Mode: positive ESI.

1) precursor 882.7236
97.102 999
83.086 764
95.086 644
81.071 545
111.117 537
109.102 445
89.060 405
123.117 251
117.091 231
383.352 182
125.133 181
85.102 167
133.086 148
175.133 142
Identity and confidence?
Ion formula probably C48H100NO12+. This ion alone may not settle the call. Retention 722 s.
Annotated peaks: 81.071: C6H9+; 83.086: C6H11+; 85.102: C6H13+; 95.086: C7H11+; 97.102: C7H13+; 109.102: C8H13+; 111.117: C8H15+; 117.091: C6H13O2+; 123.117: C9H15+; 125.133: C9H17+; 175.133: C9H19O3+; 383.352: C24H47O3+

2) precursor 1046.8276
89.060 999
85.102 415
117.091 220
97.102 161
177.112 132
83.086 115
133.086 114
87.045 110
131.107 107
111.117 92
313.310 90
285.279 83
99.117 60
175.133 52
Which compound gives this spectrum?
By mass alone: 133.086 C6H13O3+, 131.107 C7H15O2+, 117.091 C6H13O2+, 111.117 C8H15+, 99.117 C7H15+, 97.102 C7H13+, 89.060 C4H9O2+, 87.045 C4H7O2+, 85.102 C6H13+, 83.086 C6H11+. Formula: undetermined. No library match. Retention 722 s.

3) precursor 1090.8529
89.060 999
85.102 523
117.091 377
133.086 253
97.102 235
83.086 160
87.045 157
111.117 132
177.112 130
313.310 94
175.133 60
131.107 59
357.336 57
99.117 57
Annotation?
By mass alone: 133.086 C6H13O3+, 131.107 C7H15O2+, 117.091 C6H13O2+, 111.117 C8H15+, 99.117 C7H15+, 97.102 C7H13+, 89.060 C4H9O2+, 87.045 C4H7O2+, 85.102 C6H13+, 83.086 C6H11+. Formula: undetermined. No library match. Retention 719 s.

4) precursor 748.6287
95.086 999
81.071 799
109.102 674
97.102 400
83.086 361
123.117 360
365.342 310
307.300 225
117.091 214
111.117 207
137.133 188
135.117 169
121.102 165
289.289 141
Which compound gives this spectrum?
By mass alone: 137.133 C10H17+, 135.117 C10H15+, 123.117 C9H15+, 121.102 C9H13+, 117.091 C6H13O2+, 111.117 C8H15+, 109.102 C8H13+, 97.102 C7H13+, 95.086 C7H11+, 83.086 C6H11+, 81.071 C6H9+. Ranked ion formulas (unconfirmed): C42H86NO9+ (100% of fragment height). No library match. Retention 719 s.

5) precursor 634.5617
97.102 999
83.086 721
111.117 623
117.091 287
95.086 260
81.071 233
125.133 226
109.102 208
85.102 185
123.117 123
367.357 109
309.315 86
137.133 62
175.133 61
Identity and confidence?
Ion formula probably C36H76NO7+. Retention 720 s.
Annotated peaks: 81.071: C6H9+; 83.086: C6H11+; 85.102: C6H13+; 95.086: C7H11+; 97.102: C7H13+; 109.102: C8H13+; 111.117: C8H15+; 117.091: C6H13O2+; 123.117: C9H15+; 125.133: C9H17+; 137.133: C10H17+; 175.133: C9H19O3+; 309.315: C21H41O+
Candidates for C36H72O7 [M+NH4]+, with the chance of each: 0.15 CCCCCCCCC=CCCCCCCCCOCC(C)OCC(C)OCC(C)OCC(C)OCC(C)OCC(C)O (in silico); 0.85 other

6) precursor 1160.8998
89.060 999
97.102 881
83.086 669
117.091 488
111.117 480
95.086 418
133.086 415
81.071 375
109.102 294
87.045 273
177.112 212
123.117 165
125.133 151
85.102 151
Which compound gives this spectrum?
By mass alone: 133.086 C6H13O3+, 125.133 C9H17+, 123.117 C9H15+, 117.091 C6H13O2+, 111.117 C8H15+, 109.102 C8H13+, 97.102 C7H13+, 95.086 C7H11+, 89.060 C4H9O2+, 87.045 C4H7O2+, 85.102 C6H13+, 83.086 C6H11+, 81.071 C6H9+. Formula: undetermined. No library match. Retention 720 s.

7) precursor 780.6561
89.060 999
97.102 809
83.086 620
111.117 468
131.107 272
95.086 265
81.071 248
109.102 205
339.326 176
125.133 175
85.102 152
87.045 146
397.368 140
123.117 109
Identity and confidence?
Ion formula probably C43H90NO10+. Retention 720 s.
Annotated peaks: 81.071: C6H9+; 83.086: C6H11+; 85.102: C6H13+; 87.045: C4H7O2+; 95.086: C7H11+; 97.102: C7H13+; 109.102: C8H13+; 111.117: C8H15+; 123.117: C9H15+; 125.133: C9H17+; 131.107: C7H15O2+; 339.326: C22H43O2+; 397.368: C25H49O3+

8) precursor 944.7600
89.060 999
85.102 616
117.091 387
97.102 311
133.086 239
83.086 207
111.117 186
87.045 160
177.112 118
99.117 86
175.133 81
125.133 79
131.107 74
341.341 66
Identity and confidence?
By mass alone: 133.086 C6H13O3+, 131.107 C7H15O2+, 125.133 C9H17+, 117.091 C6H13O2+, 111.117 C8H15+, 99.117 C7H15+, 97.102 C7H13+, 89.060 C4H9O2+, 87.045 C4H7O2+, 85.102 C6H13+, 83.086 C6H11+. Formula: undetermined. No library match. Retention 721 s.

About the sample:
Sample origin: Mus musculus
Mass spectrometer: Q Exactive
Study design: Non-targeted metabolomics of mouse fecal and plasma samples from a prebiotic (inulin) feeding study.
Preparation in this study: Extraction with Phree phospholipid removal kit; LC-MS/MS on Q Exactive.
This injection: extract: Phree phospholipid removal kit; material: feces; treatment: inulin prebiotic
Study: Plasma and Fecal Samples
Keywords: metabolomics, plasma
Repository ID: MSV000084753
